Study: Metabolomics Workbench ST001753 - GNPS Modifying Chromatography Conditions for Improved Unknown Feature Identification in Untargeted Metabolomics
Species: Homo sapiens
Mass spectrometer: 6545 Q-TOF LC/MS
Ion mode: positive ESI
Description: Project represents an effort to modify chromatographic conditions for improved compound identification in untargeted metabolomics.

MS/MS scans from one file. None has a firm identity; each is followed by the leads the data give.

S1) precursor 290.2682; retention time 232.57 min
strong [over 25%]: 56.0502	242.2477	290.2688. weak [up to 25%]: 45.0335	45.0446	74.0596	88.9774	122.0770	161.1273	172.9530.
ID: [M+H]+ of C16H35NO3; a weak lead is N,N-bis(2-hydroxyethyl)dodecan-1-amine oxide, CCCCCCCCCCCC[N+]([O-])(CCO)CCO or something close to it. Class: Organonitrogen compounds. Confidence 0.61.
Candidates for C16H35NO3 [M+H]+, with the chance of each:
N,N-bis(2-hydroxyethyl)dodecan-1-amine oxide, CCCCCCCCCCCC[N+]([O-])(CCO)CCO, p=61%
other, p=39%
Peaks:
45.0335 C2H5O+
56.0502 C3H6N+
74.0596 C3H8NO+
242.2477 C15H32NO+ (CH4O2 lost)
290.2688 C16H36NO3+ (precursor)

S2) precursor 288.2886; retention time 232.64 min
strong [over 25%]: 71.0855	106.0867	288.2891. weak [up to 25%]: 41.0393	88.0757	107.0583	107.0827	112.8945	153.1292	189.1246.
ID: Composition C17H38NO2+; not identified further. Confidence 0.97.
Candidates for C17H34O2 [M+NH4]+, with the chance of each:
Methyl hexadecanoate, CCCCCCCCCCCCCCCC(=O)OC, p=22%
FA 17:0, CCCCCCCCCCCCCCCCC(=O)O, p=11%
other, p=67%
Peaks:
41.0393 C3H5+
71.0855 C5H11+
88.0757 C4H10NO+
106.0867 C4H12NO2+ (C13H26 lost)
288.2891 C17H38NO2+ (precursor)

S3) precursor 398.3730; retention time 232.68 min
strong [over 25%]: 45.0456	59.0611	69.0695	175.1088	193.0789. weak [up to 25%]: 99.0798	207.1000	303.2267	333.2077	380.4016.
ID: By mass alone: 69.0695 C5H9+, 59.0611 C2H7N2+. Tentative formulas, best first: C23H48N3O2+, score 0.25. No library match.

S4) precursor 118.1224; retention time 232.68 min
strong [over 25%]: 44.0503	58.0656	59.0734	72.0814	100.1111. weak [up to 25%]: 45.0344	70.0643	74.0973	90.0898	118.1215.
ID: Likely N,N-Diethylethanolamine, CCN(CC)CCO (C6H15NO, [M+H]+). Class: Organonitrogen compounds. Confidence 0.80.
Candidates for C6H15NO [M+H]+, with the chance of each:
N,N-Diethylethanolamine, CCN(CC)CCO, p=80%
other, p=20%
Peaks:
44.0503 C2H6N+ (C4H10O lost)
45.0344 C2H5O+ (C4H11N lost)
58.0656 C3H8N+ (C3H8O lost)
70.0643 C4H8N+ (C2H8O lost)
72.0814 C4H10N+ (C2H6O lost)
74.0973 C4H12N+ (C2H4O lost)
100.1111 C6H14N+ (H2O lost)
118.1215 C6H16NO+ (precursor)

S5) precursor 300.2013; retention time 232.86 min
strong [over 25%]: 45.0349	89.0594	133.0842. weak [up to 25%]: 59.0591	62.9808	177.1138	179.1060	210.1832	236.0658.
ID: Ion formula probably C12H30NO7+. The call may need more than this one scan.

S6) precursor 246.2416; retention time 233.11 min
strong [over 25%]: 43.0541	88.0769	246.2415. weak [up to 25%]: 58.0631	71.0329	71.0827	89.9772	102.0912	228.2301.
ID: Ion formula probably C14H32NO2+. The call may need more than this one scan.

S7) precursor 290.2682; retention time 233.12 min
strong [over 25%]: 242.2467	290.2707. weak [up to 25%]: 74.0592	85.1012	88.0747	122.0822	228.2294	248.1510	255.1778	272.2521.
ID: C16H36NO3+; most likely C16H35NO3 as [M+H]+. No structure assigned. Confidence 0.87.
Peaks:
74.0592 C3H8NO+
85.1012 C6H13+
88.0747 C4H10NO+
242.2467 C15H32NO+ (CH4O2 lost)
290.2707 C16H36NO3+ (precursor)

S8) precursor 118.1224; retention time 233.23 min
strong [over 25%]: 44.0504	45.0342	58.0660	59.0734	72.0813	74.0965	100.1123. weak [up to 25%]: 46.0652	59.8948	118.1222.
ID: Likely N,N-Diethylethanolamine, CCN(CC)CCO (C6H15NO, [M+H]+). Class: Organonitrogen compounds. Confidence 0.80.
Candidates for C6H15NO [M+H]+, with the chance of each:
N,N-Diethylethanolamine, CCN(CC)CCO, p=80%
other, p=20%
Peaks:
44.0504 C2H6N+ (C4H10O lost)
45.0342 C2H5O+ (C4H11N lost)
46.0652 C2H8N+ (C4H8O lost)
58.0660 C3H8N+ (C3H8O lost)
72.0813 C4H10N+ (C2H6O lost)
74.0965 C4H12N+ (C2H4O lost)
100.1123 C6H14N+ (H2O lost)
118.1222 C6H16NO+ (precursor)

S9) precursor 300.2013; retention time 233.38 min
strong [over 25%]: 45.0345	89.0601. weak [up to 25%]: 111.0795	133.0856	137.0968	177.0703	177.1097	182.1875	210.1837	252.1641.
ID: Likely Hexaethylene glycol, OCCOCCOCCOCCOCCOCCO (C12H26O7, [M+NH4]+). Confidence 0.87.
Candidates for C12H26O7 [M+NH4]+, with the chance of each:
Hexaethylene glycol, OCCOCCOCCOCCOCCOCCO, p=87%
other, p=13%
Peaks:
45.0345 C2H5O+
89.0601 C4H9O2+ from *CCOCCO
111.0795 C7H11O+ (C5H19NO6 lost)
133.0856 C6H13O3+ from *CCOCCOCCO
137.0968 C9H13O+ (C3H17NO6 lost)

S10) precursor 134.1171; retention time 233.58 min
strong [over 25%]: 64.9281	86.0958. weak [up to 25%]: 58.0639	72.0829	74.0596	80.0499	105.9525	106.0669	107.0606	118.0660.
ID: Ion formula probably C6H16NO2+. The call may need more than this one scan. Confidence 0.84.
Peaks:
58.0639 C3H8N+ (C3H8O2 lost)
74.0596 C3H8NO+ (C3H8O lost)
86.0958 C5H12N+ (CH4O2 lost)

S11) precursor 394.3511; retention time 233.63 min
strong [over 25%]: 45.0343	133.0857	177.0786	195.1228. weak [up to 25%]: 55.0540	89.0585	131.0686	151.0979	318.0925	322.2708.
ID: Ion formula probably C21H48NO5+. Confidence 0.53.
Candidates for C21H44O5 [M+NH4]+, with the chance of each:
2-[2-[2-(2-tridecoxyethoxy)ethoxy]ethoxy]ethanol, CCCCCCCCCCCCCOCCOCCOCCOCCO, p=36%
other, p=64%
Peaks:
45.0343 C2H5O+
55.0540 C4H7+
195.1228 C8H19O5+ (C13H29N lost)

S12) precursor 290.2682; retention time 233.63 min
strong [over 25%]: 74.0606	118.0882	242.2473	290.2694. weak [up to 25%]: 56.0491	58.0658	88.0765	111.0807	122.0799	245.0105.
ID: C16H36NO3+; most likely C16H35NO3 as [M+H]+. No structure assigned. Class: Organonitrogen compounds. Confidence 0.86.
Candidates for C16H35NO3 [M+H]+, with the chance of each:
N,N-bis(2-hydroxyethyl)dodecan-1-amine oxide, CCCCCCCCCCCC[N+]([O-])(CCO)CCO, p=49%
other, p=51%
Peaks:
56.0491 C3H6N+
58.0658 C3H8N+
74.0606 C3H8NO+
88.0765 C4H10NO+
111.0807 C7H11O+ (C9H25NO2 lost)
122.0799 C4H12NO3+ (C12H24 lost)
242.2473 C15H32NO+ (CH4O2 lost)
290.2694 C16H36NO3+ (precursor)

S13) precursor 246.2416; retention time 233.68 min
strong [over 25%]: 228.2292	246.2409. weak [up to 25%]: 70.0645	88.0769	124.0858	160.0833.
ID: Composition C14H32NO2+; not identified further. This scan alone may not settle the call.

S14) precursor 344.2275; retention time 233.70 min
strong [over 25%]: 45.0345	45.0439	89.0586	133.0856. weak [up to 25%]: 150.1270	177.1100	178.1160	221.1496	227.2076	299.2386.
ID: Ion formula probably C14H34NO8+. The call may need more than this one scan. Confidence 0.53.
Candidates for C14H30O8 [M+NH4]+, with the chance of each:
heptaethylene glycol, OCCOCCOCCOCCOCCOCCOCCO, p=42%
other, p=58%
Peaks:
45.0345 C2H5O+
89.0586 C4H9O2+
133.0856 C6H13O3+
150.1270 C10H16N+ (C4H18O8 lost)

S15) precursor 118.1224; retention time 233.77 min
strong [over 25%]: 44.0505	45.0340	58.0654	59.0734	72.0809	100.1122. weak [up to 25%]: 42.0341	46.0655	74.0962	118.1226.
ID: Likely N,N-Diethylethanolamine, CCN(CC)CCO (C6H15NO, [M+H]+). Class: Organonitrogen compounds. Confidence 0.80.
Candidates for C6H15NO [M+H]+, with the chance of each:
N,N-Diethylethanolamine, CCN(CC)CCO, p=80%
other, p=20%
Peaks:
42.0341 C2H4N+ (C4H12O lost)
44.0505 C2H6N+ (C4H10O lost)
45.0340 C2H5O+ (C4H11N lost)
46.0655 C2H8N+ (C4H8O lost)
58.0654 C3H8N+ (C3H8O lost)
72.0809 C4H10N+ (C2H6O lost)
74.0962 C4H12N+ (C2H4O lost)
100.1122 C6H14N+ (H2O lost)
118.1226 C6H16NO+ (precursor)

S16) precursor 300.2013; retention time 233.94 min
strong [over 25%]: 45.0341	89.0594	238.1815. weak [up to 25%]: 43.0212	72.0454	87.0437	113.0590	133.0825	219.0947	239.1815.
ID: Tentatively Hexaethylene glycol, OCCOCCOCCOCCOCCOCCO (C12H26O7, [M+NH4]+). The call may need more than this one scan. Confidence 0.52.
Candidates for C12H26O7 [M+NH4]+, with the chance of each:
Hexaethylene glycol, OCCOCCOCCOCCOCCOCCO, p=52%
other, p=48%
Peaks:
45.0341 C2H5O+
87.0437 C4H7O2+
89.0594 C4H9O2+
113.0590 C6H9O2+ (C6H21NO5 lost)

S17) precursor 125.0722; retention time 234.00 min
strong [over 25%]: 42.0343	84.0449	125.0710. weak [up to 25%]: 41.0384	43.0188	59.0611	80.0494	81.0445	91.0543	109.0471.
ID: By mass alone: 84.0449 C4H6NO+, 81.0445 C4H5N2+, 80.0494 C5H6N+, 59.0611 C2H7N2+, 43.0188 C2H3O+, 42.0343 C2H4N+, 41.0384 C3H5+. Often a marker: 84.0449 (glutamate or glutamine fragment); isomers are possible. No formula scored well. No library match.

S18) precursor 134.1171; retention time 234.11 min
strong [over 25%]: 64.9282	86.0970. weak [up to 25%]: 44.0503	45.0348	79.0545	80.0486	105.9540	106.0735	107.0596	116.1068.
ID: Ion formula probably C6H16NO2+. The call may need more than this one scan. Confidence 0.84.
Peaks:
44.0503 C2H6N+ (C4H10O2 lost)
86.0970 C5H12N+ (CH4O2 lost)
116.1068 C6H14NO+ (H2O lost)

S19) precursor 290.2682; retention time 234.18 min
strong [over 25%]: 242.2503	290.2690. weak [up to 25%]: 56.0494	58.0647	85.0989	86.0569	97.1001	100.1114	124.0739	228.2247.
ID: By mass alone: 100.1114 C6H14N+, 58.0647 C3H8N+, 56.0494 C3H6N+. No formula scored well. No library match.

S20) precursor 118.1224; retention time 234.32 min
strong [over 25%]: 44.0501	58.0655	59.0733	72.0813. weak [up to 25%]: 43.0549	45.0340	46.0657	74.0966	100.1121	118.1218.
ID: Likely N,N-Diethylethanolamine, CCN(CC)CCO (C6H15NO, [M+H]+). Class: Organonitrogen compounds. Confidence 0.80.
Candidates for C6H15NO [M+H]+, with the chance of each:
N,N-Diethylethanolamine, CCN(CC)CCO, p=80%
other, p=20%
Peaks:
43.0549 C3H7+ (C3H9NO lost)
44.0501 C2H6N+ (C4H10O lost)
45.0340 C2H5O+ (C4H11N lost)
46.0657 C2H8N+ (C4H8O lost)
58.0655 C3H8N+ (C3H8O lost)
72.0813 C4H10N+ (C2H6O lost)
74.0966 C4H12N+ (C2H4O lost)
100.1121 C6H14N+ (H2O lost)
118.1218 C6H16NO+ (precursor)

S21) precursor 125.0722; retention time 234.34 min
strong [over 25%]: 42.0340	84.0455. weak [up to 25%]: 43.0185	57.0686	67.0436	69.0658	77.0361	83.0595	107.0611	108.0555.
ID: By mass alone: 43.0185 C2H3O+, 42.0340 C2H4N+. No formula scored well. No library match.

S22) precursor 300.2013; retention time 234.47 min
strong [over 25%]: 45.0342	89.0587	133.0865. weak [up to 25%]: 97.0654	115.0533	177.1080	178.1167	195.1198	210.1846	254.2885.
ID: Likely Hexaethylene glycol, OCCOCCOCCOCCOCCOCCO (C12H26O7, [M+NH4]+). Confidence 0.88.
Candidates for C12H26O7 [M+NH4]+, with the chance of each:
Hexaethylene glycol, OCCOCCOCCOCCOCCOCCO, p=88%
other, p=12%
Peaks:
45.0342 C2H5O+
89.0587 C4H9O2+ from *CCOCCO
97.0654 C6H9O+
115.0533 C9H7+ (C3H23NO7 lost)
133.0865 C6H13O3+ from *CCOCCOCCO

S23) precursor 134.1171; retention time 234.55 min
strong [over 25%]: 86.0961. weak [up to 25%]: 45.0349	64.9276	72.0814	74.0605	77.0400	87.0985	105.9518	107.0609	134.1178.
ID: Ion formula probably C6H16NO2+. The call may need more than this one scan. Confidence 0.84.
Peaks:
72.0814 C4H10N+ (C2H6O2 lost)
74.0605 C3H8NO+ (C3H8O lost)
86.0961 C5H12N+ (CH4O2 lost)
134.1178 C6H16NO2+ (precursor)

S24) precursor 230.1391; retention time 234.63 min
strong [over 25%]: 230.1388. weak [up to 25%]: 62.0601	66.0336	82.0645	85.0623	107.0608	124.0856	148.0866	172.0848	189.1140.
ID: Ion formula probably C12H16N5+. Confidence 0.62.
Peaks:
66.0336 C4H4N+ (C8H12N4 lost)
82.0645 C5H8N+ (C7H8N4 lost)
107.0608 C6H7N2+ (C6H9N3 lost)
124.0856 C6H10N3+ (C6H6N2 lost)
148.0866 C8H10N3+ (C4H6N2 lost)
189.1140 C10H13N4+ (C2H3N lost)
230.1388 C12H16N5+ (precursor)

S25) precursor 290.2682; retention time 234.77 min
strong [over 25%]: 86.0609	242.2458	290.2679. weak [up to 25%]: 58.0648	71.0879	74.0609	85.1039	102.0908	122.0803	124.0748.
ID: C16H36NO3+; most likely C16H35NO3 as [M+H]+. No structure assigned. Confidence 0.81.
Peaks:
58.0648 C3H8N+
74.0609 C3H8NO+
86.0609 C4H8NO+
102.0908 C5H12NO+ (C11H24O2 lost)
122.0803 C4H12NO3+ (C12H24 lost)
242.2458 C15H32NO+ (CH4O2 lost)
290.2679 C16H36NO3+ (precursor)

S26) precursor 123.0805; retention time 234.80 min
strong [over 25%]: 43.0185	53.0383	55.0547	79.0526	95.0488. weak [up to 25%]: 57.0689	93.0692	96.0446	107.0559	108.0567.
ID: C8H11O+; most likely C8H10O as [M+H]+. No structure assigned. Confidence 0.75.
Peaks:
43.0185 C2H3O+ (C6H8 lost)
53.0383 C4H5+ (C4H6O lost)
55.0547 C4H7+ (C4H4O lost)
57.0689 C4H9+ (C4H2O lost)
93.0692 C7H9+ (CH2O lost)
95.0488 C6H7O+ (C2H4 lost)
108.0567 C7H8O+•

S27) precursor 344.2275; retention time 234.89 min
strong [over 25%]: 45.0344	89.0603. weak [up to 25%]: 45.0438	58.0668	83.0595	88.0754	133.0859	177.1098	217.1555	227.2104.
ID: By mass alone: 89.0603 C4H9O2+, 88.0754 C4H10NO+, 45.0344 C2H5O+. Often a marker: 89.0603 (polyethylene glycol unit); isomers are possible. No formula scored well. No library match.

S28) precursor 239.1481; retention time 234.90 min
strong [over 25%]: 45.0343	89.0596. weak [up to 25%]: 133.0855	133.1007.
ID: Tentatively pentaethylene glycol, OCCOCCOCCOCCOCCO (C10H22O6, [M+H]+). Class: Organooxygen compounds. Confidence 0.66.
Candidates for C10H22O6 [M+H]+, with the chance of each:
pentaethylene glycol, OCCOCCOCCOCCOCCO, p=66%
other, p=34%
Peaks:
45.0343 C2H5O+ (C8H18O5 lost)
89.0596 C4H9O2+ (C6H14O4 lost)
133.0855 C6H13O3+ (C4H10O3 lost)

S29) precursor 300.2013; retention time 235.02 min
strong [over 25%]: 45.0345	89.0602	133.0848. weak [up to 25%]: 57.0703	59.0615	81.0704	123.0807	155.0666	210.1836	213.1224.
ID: Likely Hexaethylene glycol, OCCOCCOCCOCCOCCOCCO (C12H26O7, [M+NH4]+). Confidence 0.88.
Candidates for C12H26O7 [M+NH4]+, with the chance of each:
Hexaethylene glycol, OCCOCCOCCOCCOCCOCCO, p=88%
other, p=12%
Peaks:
45.0345 C2H5O+
57.0703 C4H9+
81.0704 C6H9+
89.0602 C4H9O2+ from *CCOCCO
123.0807 C8H11O+ (C4H19NO6 lost)
133.0848 C6H13O3+ from *CCOCCOCCO

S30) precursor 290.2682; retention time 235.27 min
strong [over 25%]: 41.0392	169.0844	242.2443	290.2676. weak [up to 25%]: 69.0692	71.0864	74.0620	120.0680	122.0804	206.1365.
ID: Ion formula probably C16H36NO3+. This scan alone may not settle the call.

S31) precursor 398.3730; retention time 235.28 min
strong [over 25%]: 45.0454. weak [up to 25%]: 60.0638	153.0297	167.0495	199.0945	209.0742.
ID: Tentative formulas, best first: C23H48N3O2+, score 0.27. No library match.

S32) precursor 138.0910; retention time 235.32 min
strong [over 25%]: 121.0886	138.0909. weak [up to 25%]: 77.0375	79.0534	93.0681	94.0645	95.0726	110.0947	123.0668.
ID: C8H12NO+; most likely C8H11NO as [M+H]+. No structure assigned. Confidence 0.73.
Candidates, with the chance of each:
2,4,6-Trimethylpyridine 1-oxide, Cc1cc(C)[n+]([O-])c(C)c1 as [M+H]+, p=25%
1-hydroxy-2,4,5-trimethylpyridin-1-ium, Cc1cc(C)[n+](O)cc1C as [M]+, p=13%
1-hydroxy-2,3,6-trimethylpyridin-1-ium, Cc1ccc(C)[n+](O)c1C as [M]+, p=9%
1-hydroxy-2,3,4-trimethylpyridin-1-ium, Cc1cc[n+](O)c(C)c1C as [M]+, p=7%
2,3,5-trimethyl-1-oxidopyridin-1-ium, Cc1cc(C)c(C)[n+]([O-])c1 as [M+H]+, p=4%
other, p=42%
Peaks:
77.0375 C6H5+ (C2H7NO lost)
79.0534 C6H7+ (C2H5NO lost)
94.0645 C6H8N+ (C2H4O lost)
121.0886 C8H11N+•
138.0909 C8H12NO+ (precursor)

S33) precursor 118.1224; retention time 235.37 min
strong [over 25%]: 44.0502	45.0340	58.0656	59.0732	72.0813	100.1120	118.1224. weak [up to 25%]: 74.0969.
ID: Likely N,N-Diethylethanolamine, CCN(CC)CCO (C6H15NO, [M+H]+). Class: Organonitrogen compounds. Confidence 0.80.
Candidates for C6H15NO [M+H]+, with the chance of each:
N,N-Diethylethanolamine, CCN(CC)CCO, p=80%
other, p=20%
Peaks:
44.0502 C2H6N+ (C4H10O lost)
45.0340 C2H5O+ (C4H11N lost)
58.0656 C3H8N+ (C3H8O lost)
72.0813 C4H10N+ (C2H6O lost)
74.0969 C4H12N+ (C2H4O lost)
100.1120 C6H14N+ (H2O lost)
118.1224 C6H16NO+ (precursor)

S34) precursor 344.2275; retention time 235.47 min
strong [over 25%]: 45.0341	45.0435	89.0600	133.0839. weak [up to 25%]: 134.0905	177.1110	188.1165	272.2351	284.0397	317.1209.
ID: By mass alone: 89.0600 C4H9O2+, 45.0341 C2H5O+. Often a marker: 89.0600 (polyethylene glycol unit); isomers are possible. No formula scored well. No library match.
